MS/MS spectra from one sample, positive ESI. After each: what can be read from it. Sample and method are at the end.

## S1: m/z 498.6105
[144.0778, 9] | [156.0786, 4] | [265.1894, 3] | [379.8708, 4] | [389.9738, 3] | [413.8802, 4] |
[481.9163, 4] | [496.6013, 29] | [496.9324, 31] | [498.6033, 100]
Reads as inorganic or metal-containing ion. tR 256 s.

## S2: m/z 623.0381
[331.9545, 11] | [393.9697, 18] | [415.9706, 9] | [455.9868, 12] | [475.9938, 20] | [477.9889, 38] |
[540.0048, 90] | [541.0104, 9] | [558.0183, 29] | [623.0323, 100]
Reads as inorganic or metal-containing ion. This scan alone may not settle the call. tR 258 s.

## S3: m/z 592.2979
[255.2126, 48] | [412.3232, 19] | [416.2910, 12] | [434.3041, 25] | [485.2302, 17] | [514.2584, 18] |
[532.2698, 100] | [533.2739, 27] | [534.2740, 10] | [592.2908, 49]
Losses from the precursor: C2H4O2 to 532.2698. Main product ions: 514.2584 C27H41NNaO5S+, 255.2126 C16H31S+. Likely formula C29H47NO8S ([M+Na]+, ion C29H47NNaO8S+). tR 268 s.

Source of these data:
Species: Homo sapiens
Mass spectrometer: maXis
Preparation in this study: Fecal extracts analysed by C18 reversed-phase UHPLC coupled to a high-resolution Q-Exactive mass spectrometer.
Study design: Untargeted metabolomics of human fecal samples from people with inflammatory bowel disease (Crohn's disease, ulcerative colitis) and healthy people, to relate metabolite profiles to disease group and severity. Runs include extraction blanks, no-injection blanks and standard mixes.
Clinical group: healthy
Material: feces
Title: IBD Severity Part 2 Human Samples
Tags: Human, IBD, Fecal, Serum
Accession: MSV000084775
